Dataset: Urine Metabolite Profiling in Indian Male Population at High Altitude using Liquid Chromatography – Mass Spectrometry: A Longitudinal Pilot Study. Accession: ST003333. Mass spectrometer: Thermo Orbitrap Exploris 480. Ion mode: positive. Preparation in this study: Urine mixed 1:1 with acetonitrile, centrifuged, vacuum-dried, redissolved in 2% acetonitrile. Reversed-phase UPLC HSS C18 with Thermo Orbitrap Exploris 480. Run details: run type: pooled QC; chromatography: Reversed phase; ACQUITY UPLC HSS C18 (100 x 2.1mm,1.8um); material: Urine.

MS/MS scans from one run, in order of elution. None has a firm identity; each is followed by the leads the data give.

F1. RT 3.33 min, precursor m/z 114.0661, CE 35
    44.0495 : 13 = C2H6N+ (C2H2N2O lost)
    86.0712 : 7 = C3H8N3+ (CO lost)
    114.0661 : 100 = C4H8N3O+ precursor
-> [M+H]+ of C4H7N3O, probably Creatinine, CN1CC(=O)NC1=N. Confidence 0.85.
Possible structures for C4H7N3O [M+H]+ (probability): Creatinine, CN1CC(=O)NC1=N: 0.85; something else: 0.15

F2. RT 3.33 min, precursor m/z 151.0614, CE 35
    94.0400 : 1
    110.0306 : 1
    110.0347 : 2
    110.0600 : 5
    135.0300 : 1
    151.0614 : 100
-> Ion formula C6H7N4O+; adduct and structure open.

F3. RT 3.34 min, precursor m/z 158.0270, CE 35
    70.0651 : 9 = C4H8N+ (C2O2S lost)
    71.0492 : 1
    98.0600 : 69 = C5H8NO+ (COS lost)
    99.0633 : 4
    100.0756 : 3
    112.0216 : 1
    112.0756 : 12
    113.0293 : 1
    113.0596 : 1
    113.0789 : 1
    116.0705 : 4
    140.0705 : 61
    141.0739 : 4
    158.0269 : 100 = C6H8NO2S+ precursor
-> Ion formula probably C6H8NO2S+. Confidence 0.66.
Possible structures for C6H7NO2S [M+H]+ (probability): Cc1ncsc1CC(=O)O: 0.21; something else: 0.79

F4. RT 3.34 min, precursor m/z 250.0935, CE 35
    136.0617 : 100 = C5H6N5+ (C5H6O3 lost)
    137.0587 : 2
    137.0652 : 5
    250.0934 : 9 = C10H12N5O3+ precursor
-> Ion formula C10H12N5O3+; adduct and structure open. Confidence 0.92.
Possible structures (probability): Adenosine, Nc1ncnc2c1ncn2C1OC(CO)C(O)C1O as [M+H-H2O]+: 0.30; Nc1ncnc2c1ncn2C1OC(CO)C=C1O as [M+H]+: 0.06; Nc1ncnc2c1ncn2C1C=C(O)C(CO)O1 as [M+H]+ (in silico): 0.04; something else: 0.60

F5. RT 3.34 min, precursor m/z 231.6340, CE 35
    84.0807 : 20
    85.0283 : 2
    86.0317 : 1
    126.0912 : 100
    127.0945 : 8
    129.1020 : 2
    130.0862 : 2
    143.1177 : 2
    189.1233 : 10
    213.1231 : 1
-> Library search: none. No confident formula.

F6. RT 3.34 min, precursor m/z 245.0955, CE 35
    124.0756 : 2
    125.0708 : 3
    181.0970 : 100 = C9H13N2O2+ (CH4OS lost)
    182.1007 : 11
    245.0951 : 1 = C10H17N2O3S+ precursor
-> [M+H]+ of C10H16N2O3S; a weak lead is Cyclo(L-Pro-OMet), C[S+]([O-])CCC1NC(=O)C2CCCN2C1=O or something close to it. Confidence 0.63.
Possible structures for C10H16N2O3S [M+H]+ (probability): Cyclo(L-Pro-OMet), C[S+]([O-])CCC1NC(=O)C2CCCN2C1=O: 0.63; something else: 0.37

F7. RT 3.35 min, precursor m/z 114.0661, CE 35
    44.0495 : 12 = C2H6N+ (C2H2N2O lost)
    86.0713 : 6 = C3H8N3+ (CO lost)
    114.0661 : 100 = C4H8N3O+ precursor
-> [M+H]+ of C4H7N3O, probably Creatinine, CN1CC(=O)NC1=N. Confidence 0.85.
Possible structures for C4H7N3O [M+H]+ (probability): Creatinine, CN1CC(=O)NC1=N: 0.85; something else: 0.15

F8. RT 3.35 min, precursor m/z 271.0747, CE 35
    140.0164 : 100 = C6H6NOS+ (C5H9NO3 lost)
    141.0201 : 6
    166.0321 : 6 = C8H8NOS+ (C3H7NO3 lost)
    182.0058 : 2
    182.0270 : 78 = C8H8NO2S+ from *Sc1cc(NC(C)=O)ccc1O
    183.0307 : 7
    208.0426 : 46 = C10H10NO2S+ (CH5NO2 lost)
    209.0465 : 5
    225.0688 : 3
    254.0478 : 1
    271.0739 : 2 = C11H15N2O4S+ precursor
-> [M+H]+ of C11H14N2O4S, probably 3-(Cystein-S-yl)paracetamol, CC(=O)Nc1ccc(O)c(SCC(N)C(=O)O)c1. Likely class: Carboxylic acids and derivatives. Confidence 0.76.
Possible structures for C11H14N2O4S [M+H]+ (probability): 3-(Cystein-S-yl)paracetamol, CC(=O)Nc1ccc(O)c(SCC(N)C(=O)O)c1: 0.76; something else: 0.24

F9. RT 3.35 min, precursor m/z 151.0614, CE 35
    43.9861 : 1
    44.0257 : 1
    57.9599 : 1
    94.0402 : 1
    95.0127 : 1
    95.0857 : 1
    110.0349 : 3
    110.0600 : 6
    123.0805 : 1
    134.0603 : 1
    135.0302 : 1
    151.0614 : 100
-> Ion formula probably C6H7N4O+.

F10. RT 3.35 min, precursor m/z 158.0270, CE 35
    70.0651 : 10 = C4H8N+ (C2O2S lost)
    98.0600 : 73 = C5H8NO+ (COS lost)
    99.0633 : 3
    100.0757 : 3
    112.0215 : 1
    112.0756 : 14
    113.0294 : 2
    113.0791 : 1
    116.0707 : 5
    140.0705 : 62
    141.0738 : 4
    158.0269 : 100 = C6H8NO2S+ precursor
-> Ion formula probably C6H8NO2S+. Confidence 0.66.
Possible structures for C6H7NO2S [M+H]+ (probability): Cc1ncsc1CC(=O)O: 0.21; something else: 0.79

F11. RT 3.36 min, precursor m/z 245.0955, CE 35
    124.0757 : 2
    125.0708 : 3
    181.0971 : 100 = C9H13N2O2+ (CH4OS lost)
    182.1007 : 10
    227.0848 : 2
    245.0954 : 1 = C10H17N2O3S+ precursor
-> [M+H]+ of C10H16N2O3S; a weak lead is Cyclo(L-Pro-OMet), C[S+]([O-])CCC1NC(=O)C2CCCN2C1=O or something close to it. Confidence 0.62.
Possible structures for C10H16N2O3S [M+H]+ (probability): Cyclo(L-Pro-OMet), C[S+]([O-])CCC1NC(=O)C2CCCN2C1=O: 0.62; something else: 0.38

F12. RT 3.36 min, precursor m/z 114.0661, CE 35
    44.0495 : 10 = C2H6N+ (C2H2N2O lost)
    70.0651 : 1
    86.0713 : 6 = C3H8N3+ (CO lost)
    114.0661 : 100 = C4H8N3O+ precursor
-> C4H8N3O+; most likely C4H7N3O as [M+H]+. No structure assigned. Confidence 0.78.
Possible structures for C4H7N3O [M+H]+ (probability): Creatinine, CN1CC(=O)NC1=N: 0.36; something else: 0.64

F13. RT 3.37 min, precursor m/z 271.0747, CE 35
    88.0392 : 1
    140.0164 : 100 = C6H6NOS+ (C5H9NO3 lost)
    141.0199 : 6
    166.0322 : 8 = C8H8NOS+ (C3H7NO3 lost)
    182.0067 : 1
    182.0269 : 85 = C8H8NO2S+ from *Sc1cc(NC(C)=O)ccc1O
    183.0303 : 7
    208.0426 : 45 = C10H10NO2S+ (CH5NO2 lost)
    209.0461 : 4
    225.0694 : 3
    229.0642 : 1
    254.0479 : 2
    271.0754 : 2 = C11H15N2O4S+ precursor
-> [M+H]+ of C11H14N2O4S, probably 3-(Cystein-S-yl)paracetamol, CC(=O)Nc1ccc(O)c(SCC(N)C(=O)O)c1. Confidence 0.76.
Possible structures for C11H14N2O4S [M+H]+ (probability): 3-(Cystein-S-yl)paracetamol, CC(=O)Nc1ccc(O)c(SCC(N)C(=O)O)c1: 0.76; something else: 0.24

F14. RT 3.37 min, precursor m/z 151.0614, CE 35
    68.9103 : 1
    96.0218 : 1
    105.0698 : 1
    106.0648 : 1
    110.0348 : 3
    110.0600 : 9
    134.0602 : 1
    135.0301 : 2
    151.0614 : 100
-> Ion formula probably C6H7N4O+.

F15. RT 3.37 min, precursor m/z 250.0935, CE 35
    136.0617 : 100 = C5H6N5+ (C5H6O3 lost)
    137.0587 : 2
    137.0652 : 6
    250.0935 : 11 = C10H12N5O3+ precursor
-> Ion formula C10H12N5O3+; adduct and structure open. Confidence 0.92.
Possible structures (probability): Adenosine, Nc1ncnc2c1ncn2C1OC(CO)C(O)C1O as [M+H-H2O]+: 0.30; Nc1ncnc2c1ncn2C1OC(CO)C=C1O as [M+H]+: 0.06; Nc1ncnc2c1ncn2C1C=C(O)C(CO)O1 as [M+H]+ (in silico): 0.04; something else: 0.60

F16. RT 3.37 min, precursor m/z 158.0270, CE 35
    70.0651 : 14 = C4H8N+ (C2O2S lost)
    98.0600 : 74 = C5H8NO+ (COS lost)
    99.0632 : 3
    100.0757 : 5
    112.0216 : 2
    112.0757 : 19
    113.0289 : 1
    116.0705 : 7
    140.0705 : 63
    141.0737 : 4
    158.0270 : 100 = C6H8NO2S+ precursor
-> Ion formula probably C6H8NO2S+. Confidence 0.66. The spectrum may be mixed.
Possible structures for C6H7NO2S [M+H]+ (probability): Cc1ncsc1CC(=O)O: 0.21; something else: 0.79
